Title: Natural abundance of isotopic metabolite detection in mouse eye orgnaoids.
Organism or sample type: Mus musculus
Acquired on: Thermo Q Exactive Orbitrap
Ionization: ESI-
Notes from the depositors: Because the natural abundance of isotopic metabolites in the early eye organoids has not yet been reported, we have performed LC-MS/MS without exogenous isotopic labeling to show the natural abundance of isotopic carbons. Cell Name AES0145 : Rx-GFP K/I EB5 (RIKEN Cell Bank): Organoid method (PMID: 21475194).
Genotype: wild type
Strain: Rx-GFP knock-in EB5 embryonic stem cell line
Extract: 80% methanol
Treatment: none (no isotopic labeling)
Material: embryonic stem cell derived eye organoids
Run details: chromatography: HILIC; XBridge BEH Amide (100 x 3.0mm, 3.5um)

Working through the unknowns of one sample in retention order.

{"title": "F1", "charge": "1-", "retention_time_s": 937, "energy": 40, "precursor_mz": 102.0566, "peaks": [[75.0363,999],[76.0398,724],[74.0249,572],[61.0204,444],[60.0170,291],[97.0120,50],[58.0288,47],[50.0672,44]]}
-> Neutral losses: C2H4 to 74.0249. Small ions: 76.0398 C2H6NO2-, 74.0249 C2H4NO2-. No formula scored well. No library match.

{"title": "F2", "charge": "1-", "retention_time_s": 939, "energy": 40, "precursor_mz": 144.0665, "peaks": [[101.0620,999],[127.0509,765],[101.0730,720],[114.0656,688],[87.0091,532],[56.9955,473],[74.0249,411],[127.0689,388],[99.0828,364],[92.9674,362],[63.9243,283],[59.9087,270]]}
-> Tentative composition C6H10NO3-. Much of the strong signal is not assigned to this ion. The spectrum may be mixed.

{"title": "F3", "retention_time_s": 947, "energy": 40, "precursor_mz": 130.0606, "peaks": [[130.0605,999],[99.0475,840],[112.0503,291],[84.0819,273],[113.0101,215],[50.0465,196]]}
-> Neutral losses: H2O to 112.0503. No formula scored well. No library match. The spectrum may be mixed.

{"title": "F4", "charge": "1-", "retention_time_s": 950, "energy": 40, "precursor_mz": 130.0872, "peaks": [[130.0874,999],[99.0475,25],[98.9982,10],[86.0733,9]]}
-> Composition C6H12NO2-; not identified further.

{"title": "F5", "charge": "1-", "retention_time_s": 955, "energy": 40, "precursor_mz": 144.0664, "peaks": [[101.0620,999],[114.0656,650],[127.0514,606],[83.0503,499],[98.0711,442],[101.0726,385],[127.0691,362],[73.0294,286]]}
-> Tentative composition C6H10NO3-. Much of the strong signal is not assigned to this ion. The spectrum may be mixed.

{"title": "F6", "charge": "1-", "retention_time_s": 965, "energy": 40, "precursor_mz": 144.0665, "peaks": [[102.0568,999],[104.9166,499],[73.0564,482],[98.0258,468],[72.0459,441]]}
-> Tentative composition C6H10NO3-. This scan alone may not settle the call. The spectrum may be mixed.

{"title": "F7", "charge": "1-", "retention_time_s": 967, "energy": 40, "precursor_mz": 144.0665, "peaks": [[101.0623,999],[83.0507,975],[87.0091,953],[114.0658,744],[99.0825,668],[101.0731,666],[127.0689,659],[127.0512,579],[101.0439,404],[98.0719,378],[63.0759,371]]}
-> Tentative composition C6H10NO3-. Much of the strong signal is not assigned to this ion. The spectrum may be mixed.

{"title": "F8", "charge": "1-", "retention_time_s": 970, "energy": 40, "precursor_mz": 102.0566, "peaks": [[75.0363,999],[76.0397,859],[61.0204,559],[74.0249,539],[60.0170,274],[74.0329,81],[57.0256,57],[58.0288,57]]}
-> Neutral losses: C2H4 to 74.0249. Small ions: 76.0397 C2H6NO2-, 74.0249 C2H4NO2-. No formula scored well. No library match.

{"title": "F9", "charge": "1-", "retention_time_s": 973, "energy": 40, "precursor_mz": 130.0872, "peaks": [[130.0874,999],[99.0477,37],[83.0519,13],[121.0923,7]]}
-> Tentative composition C6H12NO2-.

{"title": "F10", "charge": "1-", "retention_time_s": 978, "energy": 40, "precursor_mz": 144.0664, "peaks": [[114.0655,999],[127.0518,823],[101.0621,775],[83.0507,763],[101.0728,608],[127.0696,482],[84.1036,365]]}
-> Tentative composition C6H10NO3-. Much of the strong signal is not assigned to this ion. The spectrum may be mixed.

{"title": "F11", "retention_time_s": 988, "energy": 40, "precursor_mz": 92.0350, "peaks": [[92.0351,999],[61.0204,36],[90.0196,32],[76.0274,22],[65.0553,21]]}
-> Tentative composition C2H6NO3-. This scan alone may not settle the call.

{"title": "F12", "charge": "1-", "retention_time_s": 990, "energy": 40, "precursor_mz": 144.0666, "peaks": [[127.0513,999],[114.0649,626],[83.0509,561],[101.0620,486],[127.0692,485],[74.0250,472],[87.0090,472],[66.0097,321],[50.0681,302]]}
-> Composition C6H10NO3-; not identified further. The spectrum may be mixed.

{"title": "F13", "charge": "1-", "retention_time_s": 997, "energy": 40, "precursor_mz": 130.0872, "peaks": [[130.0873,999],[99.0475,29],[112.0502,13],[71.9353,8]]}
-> Composition C6H12NO2-; not identified further.

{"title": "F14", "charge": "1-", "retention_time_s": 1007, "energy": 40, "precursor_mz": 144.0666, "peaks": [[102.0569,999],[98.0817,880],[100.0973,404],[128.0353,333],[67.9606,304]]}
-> Ion C6H10NO3-, likely [M-H]- of C6H11NO3; structure open. Much of the strong signal is not assigned to this ion. The spectrum may be mixed.

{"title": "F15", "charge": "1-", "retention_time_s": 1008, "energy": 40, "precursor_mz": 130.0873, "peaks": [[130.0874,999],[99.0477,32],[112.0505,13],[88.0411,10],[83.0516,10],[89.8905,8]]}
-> Composition C6H12NO2-; not identified further.

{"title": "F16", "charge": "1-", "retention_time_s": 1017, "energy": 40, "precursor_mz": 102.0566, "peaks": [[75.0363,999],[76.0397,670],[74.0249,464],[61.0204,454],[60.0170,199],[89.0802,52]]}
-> Neutral losses: C2H4 to 74.0249. Small ions: 76.0397 C2H6NO2-, 74.0249 C2H4NO2-. No formula scored well. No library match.
